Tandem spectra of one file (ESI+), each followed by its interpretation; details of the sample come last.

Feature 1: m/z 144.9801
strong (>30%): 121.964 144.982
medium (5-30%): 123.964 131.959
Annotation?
Reads as inorganic or metal-containing ion. Observed at 12.9 min.

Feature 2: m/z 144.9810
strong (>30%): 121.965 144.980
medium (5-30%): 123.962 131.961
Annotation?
Reads as inorganic or metal-containing ion. Observed at 12.9 min.

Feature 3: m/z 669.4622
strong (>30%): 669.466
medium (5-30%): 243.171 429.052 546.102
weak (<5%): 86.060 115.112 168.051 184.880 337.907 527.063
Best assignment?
Small ions: 115.112 C7H15O+, 86.060 C4H8NO+. Observed at 12.8 min.

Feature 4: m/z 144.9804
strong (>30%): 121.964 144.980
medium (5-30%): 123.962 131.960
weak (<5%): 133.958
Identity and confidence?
Reads as inorganic or metal-containing ion. Observed at 12.8 min.

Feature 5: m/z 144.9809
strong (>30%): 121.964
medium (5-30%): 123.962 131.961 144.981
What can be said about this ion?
Reads as inorganic or metal-containing ion. Observed at 12.9 min.

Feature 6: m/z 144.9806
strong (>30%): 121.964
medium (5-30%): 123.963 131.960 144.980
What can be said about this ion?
Reads as inorganic or metal-containing ion. Observed at 12.8 min.

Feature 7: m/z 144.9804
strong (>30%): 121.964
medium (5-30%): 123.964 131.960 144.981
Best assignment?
Reads as inorganic or metal-containing ion. Observed at 12.7 min.

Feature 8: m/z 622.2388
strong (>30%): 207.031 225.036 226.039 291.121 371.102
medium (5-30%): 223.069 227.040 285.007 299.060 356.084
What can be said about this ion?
Reads as siloxane background ion. A better scan would help confirm this. Observed at 12.9 min.

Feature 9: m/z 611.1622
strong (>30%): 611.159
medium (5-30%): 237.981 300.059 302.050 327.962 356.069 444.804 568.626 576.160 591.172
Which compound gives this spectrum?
Ion formula probably C27H31O16+. A better scan would help confirm this. Observed at 12.8 min.

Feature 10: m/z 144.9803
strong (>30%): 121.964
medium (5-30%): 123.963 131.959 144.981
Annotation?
Reads as inorganic or metal-containing ion. Observed at 12.9 min.

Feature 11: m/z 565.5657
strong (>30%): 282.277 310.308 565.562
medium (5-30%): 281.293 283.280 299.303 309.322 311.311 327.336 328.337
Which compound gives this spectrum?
The ion is C36H73N2O2+. A better scan would help confirm this. Observed at 13.1 min.

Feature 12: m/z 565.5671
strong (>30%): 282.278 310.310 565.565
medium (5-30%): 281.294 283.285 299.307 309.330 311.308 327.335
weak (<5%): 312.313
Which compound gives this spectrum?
[M+H]+ of C36H72N2O2; probably N-[2-(hexadecanoylamino)ethyl]octadecanamide, CCCCCCCCCCCCCCCCCC(=O)NCCNC(=O)CCCCCCCCCCCCCCC or a near isomer. Class: Fatty Acyls. A better scan would help confirm this. Observed at 13.1 min.
Structure candidates for C36H72N2O2 [M+H]+, most likely first: N-[2-(hexadecanoylamino)ethyl]octadecanamide, CCCCCCCCCCCCCCCCCC(=O)NCCNC(=O)CCCCCCCCCCCCCCC: 74%; not listed: 26%

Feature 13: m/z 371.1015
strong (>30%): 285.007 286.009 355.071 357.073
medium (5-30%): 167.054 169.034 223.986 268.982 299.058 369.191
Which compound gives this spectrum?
Reads as siloxane background ion. Observed at 13.1 min.

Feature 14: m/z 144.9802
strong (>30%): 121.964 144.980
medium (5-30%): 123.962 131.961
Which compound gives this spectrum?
Reads as inorganic or metal-containing ion. Observed at 13.0 min.

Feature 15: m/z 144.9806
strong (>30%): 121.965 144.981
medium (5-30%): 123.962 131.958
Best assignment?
Reads as inorganic or metal-containing ion. Observed at 12.9 min.

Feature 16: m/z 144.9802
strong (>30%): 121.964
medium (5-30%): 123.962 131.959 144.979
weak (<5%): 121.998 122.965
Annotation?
Reads as inorganic or metal-containing ion. Observed at 12.9 min.

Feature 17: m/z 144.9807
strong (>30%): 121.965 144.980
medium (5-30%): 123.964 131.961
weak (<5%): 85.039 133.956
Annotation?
Reads as inorganic or metal-containing ion. Observed at 13.0 min.

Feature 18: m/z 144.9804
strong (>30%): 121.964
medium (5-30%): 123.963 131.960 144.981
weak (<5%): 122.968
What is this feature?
Reads as inorganic or metal-containing ion. Observed at 12.8 min.

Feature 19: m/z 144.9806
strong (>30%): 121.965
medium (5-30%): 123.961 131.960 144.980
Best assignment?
Reads as inorganic or metal-containing ion. Observed at 12.7 min.

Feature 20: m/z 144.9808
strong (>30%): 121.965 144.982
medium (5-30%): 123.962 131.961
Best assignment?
Reads as inorganic or metal-containing ion. Observed at 12.9 min.

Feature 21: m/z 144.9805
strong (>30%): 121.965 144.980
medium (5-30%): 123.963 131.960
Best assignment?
Reads as inorganic or metal-containing ion. Observed at 13.0 min.

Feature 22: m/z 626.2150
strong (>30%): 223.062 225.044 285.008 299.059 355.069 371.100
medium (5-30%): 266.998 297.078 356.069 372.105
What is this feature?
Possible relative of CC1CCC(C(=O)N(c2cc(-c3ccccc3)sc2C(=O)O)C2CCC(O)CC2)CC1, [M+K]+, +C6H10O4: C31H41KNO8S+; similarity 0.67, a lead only. Observed at 13.1 min.

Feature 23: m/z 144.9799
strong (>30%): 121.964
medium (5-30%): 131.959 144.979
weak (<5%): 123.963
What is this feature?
Reads as inorganic or metal-containing ion. Observed at 12.8 min.

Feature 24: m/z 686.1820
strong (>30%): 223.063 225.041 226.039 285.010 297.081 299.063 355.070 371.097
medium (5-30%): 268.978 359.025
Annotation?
Reads as siloxane background ion. Observed at 13.1 min.

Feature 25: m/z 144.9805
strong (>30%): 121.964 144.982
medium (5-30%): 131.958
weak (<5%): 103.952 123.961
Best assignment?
Reads as inorganic or metal-containing ion. Observed at 12.8 min.

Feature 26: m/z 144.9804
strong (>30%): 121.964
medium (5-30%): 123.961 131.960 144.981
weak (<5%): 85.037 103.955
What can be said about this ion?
Reads as inorganic or metal-containing ion. Observed at 13.0 min.

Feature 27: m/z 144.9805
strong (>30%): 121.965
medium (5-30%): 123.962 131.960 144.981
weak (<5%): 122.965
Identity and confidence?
Reads as inorganic or metal-containing ion. Observed at 12.8 min.

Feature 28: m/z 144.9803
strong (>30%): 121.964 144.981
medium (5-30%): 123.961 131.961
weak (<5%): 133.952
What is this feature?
Reads as inorganic or metal-containing ion. Observed at 12.9 min.

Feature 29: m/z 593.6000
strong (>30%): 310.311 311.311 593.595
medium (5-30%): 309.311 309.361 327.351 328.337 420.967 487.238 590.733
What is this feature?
[M+H]+ of C38H76N2O2; a weak lead is CCCCCCCCCCCCCCCCCC(=O)NCCNC(=O)CCCCCCCCCCCCCCCCC or something close to it. A better scan would help confirm this. Observed at 13.0 min.
Structure candidates for C38H76N2O2 [M+H]+, most likely first: CCCCCCCCCCCCCCCCCC(=O)NCCNC(=O)CCCCCCCCCCCCCCCCC: 53%; CC(C)CCCCCCCCCCCCCCC(=O)NCCNC(=O)CCCCCCCCCCCCCCC(C)C: 5%; not listed: 42%

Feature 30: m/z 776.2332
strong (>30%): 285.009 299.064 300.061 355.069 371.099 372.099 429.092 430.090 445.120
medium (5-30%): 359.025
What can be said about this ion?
Reads as siloxane background ion. A better scan would help confirm this. Observed at 12.8 min.

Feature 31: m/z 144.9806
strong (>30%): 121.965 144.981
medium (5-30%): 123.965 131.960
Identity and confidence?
Reads as inorganic or metal-containing ion. Observed at 12.9 min.

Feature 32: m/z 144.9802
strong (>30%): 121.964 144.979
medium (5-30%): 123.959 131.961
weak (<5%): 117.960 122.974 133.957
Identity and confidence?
Reads as inorganic or metal-containing ion. Observed at 12.7 min.

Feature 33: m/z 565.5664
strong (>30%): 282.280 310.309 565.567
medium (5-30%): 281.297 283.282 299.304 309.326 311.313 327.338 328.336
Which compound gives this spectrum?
The ion is C36H73N2O2+. A better scan would help confirm this. Observed at 13.1 min.

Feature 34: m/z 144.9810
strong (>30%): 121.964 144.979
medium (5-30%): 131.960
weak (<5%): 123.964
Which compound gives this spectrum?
Reads as inorganic or metal-containing ion. Observed at 12.7 min.

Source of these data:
Species: Citrus sinensis
Acquired on: maXis 4G
Material: leaf
Extract: ethanol
Strain: Valencia orange
Dataset: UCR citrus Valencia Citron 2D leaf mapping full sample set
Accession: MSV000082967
